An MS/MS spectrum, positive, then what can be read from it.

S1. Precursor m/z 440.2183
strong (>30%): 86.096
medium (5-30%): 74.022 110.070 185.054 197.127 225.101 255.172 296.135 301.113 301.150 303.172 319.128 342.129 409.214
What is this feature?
By mass alone: 86.096 C5H12N+. Commonly read as 86.096 (leucine or isoleucine immonium), though other structures fit.

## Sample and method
Organism: Homo sapiens
Mass spectrometer: 6545 Q-TOF LC/MS
Dataset: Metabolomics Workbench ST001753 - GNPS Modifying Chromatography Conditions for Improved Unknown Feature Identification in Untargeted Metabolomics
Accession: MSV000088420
